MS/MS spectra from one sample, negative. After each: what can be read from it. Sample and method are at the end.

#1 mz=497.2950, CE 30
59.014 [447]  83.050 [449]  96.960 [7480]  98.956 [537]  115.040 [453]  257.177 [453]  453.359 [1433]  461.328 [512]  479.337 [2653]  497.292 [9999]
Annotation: Ion C27H45O6S-, likely [M-H]- of C27H46O6S; structure open. Class: Steroids and steroid derivatives. The spectrum may be mixed. RT 12.7 min.
Fragment ions: 497.292 = precursor; 257.177 = C14H25O4-; 115.040 = C5H7O3-; 96.960 = HO4S-; 83.050 = C5H7O-; 59.014 = C2H3O2-
Structure candidates for C27H46O6S [M-H]-, most likely first: CC(C)CCCC(CO)C1CCC2C3CC=C4C(O)C(OS(=O)(=O)O)CCC4(C)C3CCC12C, p=0.07; CC(C)CCCC(COS(=O)(=O)O)C1CCC2C3CC=C4C(O)C(O)CCC4(C)C3CCC12C, p=0.07; CC(C)C(CCC(C)C1CCC2C3C(O)CC4CC(=O)CCC4(C)C3CCC12C)OS(=O)(=O)O (in silico), p=0.03; not listed, p=0.83

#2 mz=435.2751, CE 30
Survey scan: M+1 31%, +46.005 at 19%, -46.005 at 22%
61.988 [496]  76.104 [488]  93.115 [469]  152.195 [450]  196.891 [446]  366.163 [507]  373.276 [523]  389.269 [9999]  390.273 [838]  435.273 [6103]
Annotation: Composition C25H39O6-; not identified further. A better scan would help confirm this. RT 12.8 min.
Fragment ions: 435.273 = precursor; 389.269 = C24H37O4- loss of CH2O2; 373.276 = C24H37O3- loss of CH2O3

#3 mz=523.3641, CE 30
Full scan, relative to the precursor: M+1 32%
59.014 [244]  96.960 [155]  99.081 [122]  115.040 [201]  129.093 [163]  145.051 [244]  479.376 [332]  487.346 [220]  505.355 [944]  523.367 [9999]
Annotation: Best ion formula, uncertain: C30H51O7-. RT 12.8 min.
Fragment ions: 523.367 = precursor; 505.355 = C30H49O6- loss of H2O; 479.376 = C29H51O5- loss of CO2; 145.051 = C6H9O4-; 129.093 = C7H13O2-; 115.040 = C5H7O3-; 99.081 = C6H11O-; 59.014 = C2H3O2-

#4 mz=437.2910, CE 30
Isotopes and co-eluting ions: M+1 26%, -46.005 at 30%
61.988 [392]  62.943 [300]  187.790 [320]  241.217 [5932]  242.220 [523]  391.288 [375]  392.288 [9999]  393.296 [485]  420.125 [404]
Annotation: Composition C25H41O6-; not identified further. A better scan would help confirm this. Some main peaks are unassigned, so the spectrum may be mixed. RT 12.8 min.

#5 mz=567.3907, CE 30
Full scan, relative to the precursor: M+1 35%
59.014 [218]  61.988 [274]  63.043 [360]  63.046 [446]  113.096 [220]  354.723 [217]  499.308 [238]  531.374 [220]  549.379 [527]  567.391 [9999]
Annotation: Best ion formula, uncertain: C32H55O8-. RT 12.8 min.
Fragment ions: 567.391 = precursor; 549.379 = C32H53O7- loss of H2O; 113.096 = C7H13O-; 63.046 = C2H7O2-; 59.014 = C2H3O2-

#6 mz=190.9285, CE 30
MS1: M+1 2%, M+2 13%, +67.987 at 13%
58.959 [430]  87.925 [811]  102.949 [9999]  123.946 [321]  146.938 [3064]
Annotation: Likely inorganic or metal-containing ion. RT 12.8 min.

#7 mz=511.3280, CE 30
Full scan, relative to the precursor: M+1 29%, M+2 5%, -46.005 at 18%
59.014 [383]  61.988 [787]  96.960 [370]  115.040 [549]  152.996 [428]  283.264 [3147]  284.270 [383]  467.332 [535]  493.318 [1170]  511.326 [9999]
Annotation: Best ion formula, uncertain: C28H47O8-. RT 12.9 min.
Fragment ions: 511.326 = precursor; 493.318 = C28H45O7- loss of H2O; 283.264 = C18H35O2-; 115.040 = C5H7O3-; 59.014 = C2H3O2-

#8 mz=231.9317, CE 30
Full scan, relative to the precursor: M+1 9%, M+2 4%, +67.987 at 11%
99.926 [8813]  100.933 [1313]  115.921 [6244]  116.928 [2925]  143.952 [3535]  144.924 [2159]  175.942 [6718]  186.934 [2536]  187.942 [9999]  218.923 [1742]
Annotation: Likely inorganic or metal-containing ion. RT 12.9 min.

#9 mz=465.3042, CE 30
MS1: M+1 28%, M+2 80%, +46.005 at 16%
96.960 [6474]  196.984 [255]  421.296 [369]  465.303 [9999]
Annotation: Tentatively cholesterol sulfate, CC(C)CCCC(C)C1CCC2C3CC=C4CC(OS(=O)(=O)O)CCC4(C)C3CCC12C or a related isomer (C27H46O4S, [M-H]-). Class: Steroids and steroid derivatives. RT 12.9 min.
Fragment ions: 465.303 = precursor; 96.960 = HO4S-
Structure candidates for C27H46O4S [M-H]-, most likely first: cholesterol sulfate, CC(C)CCCC(C)C1CCC2C3CC=C4CC(OS(=O)(=O)O)CCC4(C)C3CCC12C, p=0.48; 5a-cholest-7-en-3b-ol sulfate, CC(C)CCCC(C)C1CCC2C3=CCC4CC(OS(=O)(=O)O)CCC4(C)C3CCC21C, p=0.05; not listed, p=0.47

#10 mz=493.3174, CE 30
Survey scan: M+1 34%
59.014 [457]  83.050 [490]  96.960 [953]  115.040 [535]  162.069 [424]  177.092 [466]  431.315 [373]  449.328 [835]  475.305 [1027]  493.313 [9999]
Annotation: Mass differences fit H2O to 475.305, CO2 to 449.328. RT 13.0 min.

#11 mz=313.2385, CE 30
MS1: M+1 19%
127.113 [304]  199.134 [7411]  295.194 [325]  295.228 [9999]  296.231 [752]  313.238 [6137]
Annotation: Ion C18H33O4-, likely [M-H]- of C18H34O4; structure open. RT 13.0 min.
Fragment ions: 313.238 = precursor; 295.228 = C18H31O3- loss of H2O; 199.134 = C11H19O3- loss of C7H14O
Structure candidates for C18H34O4 [M-H]-, most likely first: 8-[3-(2-hydroxyoctyl)oxiran-2-yl]octanoic acid, CCCCCCC(O)CC1OC1CCCCCCCC(=O)O, p=0.08; CCCCCCC(O)CC(=O)CCCCCCCCC(=O)O (in silico), p=0.03; not listed, p=0.89

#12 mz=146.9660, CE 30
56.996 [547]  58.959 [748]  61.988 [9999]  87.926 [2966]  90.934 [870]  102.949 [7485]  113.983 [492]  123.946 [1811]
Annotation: Likely inorganic or metal-containing ion. The spectrum may be mixed. RT 13.1 min.

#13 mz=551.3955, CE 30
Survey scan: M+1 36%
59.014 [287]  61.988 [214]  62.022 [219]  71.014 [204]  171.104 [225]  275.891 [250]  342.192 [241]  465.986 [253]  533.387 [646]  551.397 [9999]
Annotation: Best ion formula, uncertain: C32H55O7-. RT 13.2 min.
Fragment ions: 551.397 = precursor; 533.387 = C32H53O6- loss of H2O; 171.104 = C9H15O3-; 71.014 = C3H3O2-; 59.014 = C2H3O2-

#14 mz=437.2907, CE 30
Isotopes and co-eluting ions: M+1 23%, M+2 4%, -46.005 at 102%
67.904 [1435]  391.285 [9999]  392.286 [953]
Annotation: Composition C25H41O6-; not identified further. Class: Steroids and steroid derivatives. A better scan would help confirm this. RT 13.3 min.
Fragment ions: 391.285 = C24H39O4- loss of CH2O2

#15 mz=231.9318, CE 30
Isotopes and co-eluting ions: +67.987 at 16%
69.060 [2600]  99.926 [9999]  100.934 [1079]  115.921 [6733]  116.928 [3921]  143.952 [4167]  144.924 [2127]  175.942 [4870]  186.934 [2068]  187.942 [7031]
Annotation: Likely inorganic or metal-containing ion. RT 13.4 min.

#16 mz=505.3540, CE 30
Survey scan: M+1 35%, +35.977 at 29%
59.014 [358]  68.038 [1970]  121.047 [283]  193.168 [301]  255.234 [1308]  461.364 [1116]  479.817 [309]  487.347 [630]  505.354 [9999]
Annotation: Best ion formula, uncertain: C30H49O6-. RT 13.4 min.

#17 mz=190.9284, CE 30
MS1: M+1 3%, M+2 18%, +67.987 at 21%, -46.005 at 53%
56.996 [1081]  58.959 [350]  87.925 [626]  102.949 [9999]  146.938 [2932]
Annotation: Likely inorganic or metal-containing ion. RT 13.5 min.

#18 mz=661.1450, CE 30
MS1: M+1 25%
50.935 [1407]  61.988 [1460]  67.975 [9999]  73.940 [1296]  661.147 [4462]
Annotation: Likely inorganic or metal-containing ion. RT 13.6 min.

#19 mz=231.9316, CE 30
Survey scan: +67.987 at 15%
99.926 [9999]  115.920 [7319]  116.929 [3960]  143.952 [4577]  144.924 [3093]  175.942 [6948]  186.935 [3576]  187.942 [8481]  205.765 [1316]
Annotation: Likely inorganic or metal-containing ion. RT 13.7 min.

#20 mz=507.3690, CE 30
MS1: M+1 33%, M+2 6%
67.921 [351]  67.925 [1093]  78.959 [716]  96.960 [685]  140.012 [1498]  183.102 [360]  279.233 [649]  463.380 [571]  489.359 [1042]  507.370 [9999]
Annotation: Best ion formula, uncertain: C30H51O6-. RT 13.7 min.
Fragment ions: 507.370 = precursor; 489.359 = C30H49O5- loss of H2O; 463.380 = C29H51O4- loss of CO2; 279.233 = C18H31O2-; 183.102 = C10H15O3-; 140.012 = C6H4O4-•

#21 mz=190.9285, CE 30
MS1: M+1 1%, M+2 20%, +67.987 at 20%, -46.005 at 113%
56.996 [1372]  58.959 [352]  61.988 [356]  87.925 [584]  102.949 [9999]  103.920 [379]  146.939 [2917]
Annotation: Likely inorganic or metal-containing ion. RT 13.7 min.

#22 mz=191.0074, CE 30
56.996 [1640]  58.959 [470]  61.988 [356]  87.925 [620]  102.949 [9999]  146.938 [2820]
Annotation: Best ion formula, uncertain: C6H4N2NaO4-. Another ion of the same compound would help confirm this. Some main peaks are unassigned, so the spectrum may be mixed. The spectrum may be mixed. RT 13.8 min.

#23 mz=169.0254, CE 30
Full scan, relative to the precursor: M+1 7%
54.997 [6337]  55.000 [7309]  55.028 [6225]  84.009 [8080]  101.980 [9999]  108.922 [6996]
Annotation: Best ion formula, uncertain: C6H5N2O4-. Some main peaks are unassigned, so the spectrum may be mixed. RT 14.0 min.

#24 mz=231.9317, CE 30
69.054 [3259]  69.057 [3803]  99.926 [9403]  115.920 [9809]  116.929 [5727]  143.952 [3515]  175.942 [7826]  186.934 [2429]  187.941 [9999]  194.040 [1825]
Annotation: Likely inorganic or metal-containing ion. RT 14.2 min.

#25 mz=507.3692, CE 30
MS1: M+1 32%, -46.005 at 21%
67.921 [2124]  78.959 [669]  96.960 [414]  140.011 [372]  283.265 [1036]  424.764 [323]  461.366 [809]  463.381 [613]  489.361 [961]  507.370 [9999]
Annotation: Composition C30H51O6-; not identified further. RT 14.2 min.

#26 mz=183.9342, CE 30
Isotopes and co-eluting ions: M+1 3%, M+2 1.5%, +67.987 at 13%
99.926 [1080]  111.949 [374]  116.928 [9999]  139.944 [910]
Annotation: Likely inorganic or metal-containing ion. RT 14.3 min.

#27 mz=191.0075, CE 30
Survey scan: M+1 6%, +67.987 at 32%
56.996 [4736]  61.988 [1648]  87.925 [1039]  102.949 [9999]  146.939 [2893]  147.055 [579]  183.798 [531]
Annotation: Best ion formula, uncertain: C6H4N2NaO4-. Another ion of the same compound would help confirm this. Some main peaks are unassigned, so the spectrum may be mixed. RT 14.4 min.

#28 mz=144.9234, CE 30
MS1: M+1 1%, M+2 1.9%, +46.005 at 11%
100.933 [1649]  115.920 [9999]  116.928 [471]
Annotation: Likely inorganic or metal-containing ion. RT 14.4 min.

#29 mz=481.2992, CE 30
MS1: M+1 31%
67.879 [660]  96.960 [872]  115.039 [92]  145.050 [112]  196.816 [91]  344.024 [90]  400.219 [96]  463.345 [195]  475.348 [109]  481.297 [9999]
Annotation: Ion C27H45O5S-, likely [M-H]- of C27H46O5S; structure open. RT 14.5 min.

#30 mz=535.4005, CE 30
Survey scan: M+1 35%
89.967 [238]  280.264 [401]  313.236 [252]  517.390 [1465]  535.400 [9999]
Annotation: Best ion formula, uncertain: C32H55O6-. RT 14.5 min.
Fragment ions: 535.400 = precursor; 517.390 = C32H53O5- loss of H2O
Structure candidates for C32H56O6 [M-H]-, most likely first: C=CCC1C2(C)CCC(O)C(C)(CO)C2CCC1(C)C1(C)CC2CC(C)(C)C(O)C(O)C2(CC)C(O)C1O, p=0.11; not listed, p=0.89

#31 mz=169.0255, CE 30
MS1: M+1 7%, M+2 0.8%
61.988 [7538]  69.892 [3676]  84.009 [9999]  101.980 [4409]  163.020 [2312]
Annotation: Best ion formula, uncertain: C6H5N2O4-. RT 14.5 min.
Fragment ions: 84.009 = C3H2NO2- loss of C3H3NO2

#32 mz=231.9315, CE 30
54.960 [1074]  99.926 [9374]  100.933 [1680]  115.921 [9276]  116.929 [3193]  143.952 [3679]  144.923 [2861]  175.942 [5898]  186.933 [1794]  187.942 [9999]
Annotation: Likely inorganic or metal-containing ion. RT 14.5 min.

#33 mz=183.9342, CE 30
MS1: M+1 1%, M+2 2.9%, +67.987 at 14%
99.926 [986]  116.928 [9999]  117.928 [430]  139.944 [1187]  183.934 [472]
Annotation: Likely inorganic or metal-containing ion. RT 14.6 min.

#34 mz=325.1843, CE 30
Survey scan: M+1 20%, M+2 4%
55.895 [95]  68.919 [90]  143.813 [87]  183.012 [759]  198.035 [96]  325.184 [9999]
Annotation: Ion C18H29O3S-, likely [M-H]- of C18H30O3S; structure open. Class: Benzene and substituted derivatives. RT 14.8 min.
Fragment ions: 325.184 = precursor; 198.035 = C9H10O3S-•; 183.012 = C8H7O3S- loss of C10H22
Structure candidates for C18H30O3S [M-H]-, most likely first: 4-dodecan-3-ylbenzenesulfonic acid, CCCCCCCCCC(CC)c1ccc(S(=O)(=O)O)cc1, p=0.37; Dodecylbenzenesulfonic acid, CCCCCCCCCCCCc1ccc(S(=O)(=O)O)cc1, p=0.15; 2-dodecylbenzenesulfonic acid, CCCCCCCCCCCCc1ccccc1S(=O)(=O)O, p=0.05; 4-(4,6,8-trimethylnonan-3-yl)benzenesulfonic acid, CCC(c1ccc(S(=O)(=O)O)cc1)C(C)CC(C)CC(C)C, p=0.04; not listed, p=0.39

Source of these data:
MS platform: Thermo Scientific Q Exactive Plus
Repository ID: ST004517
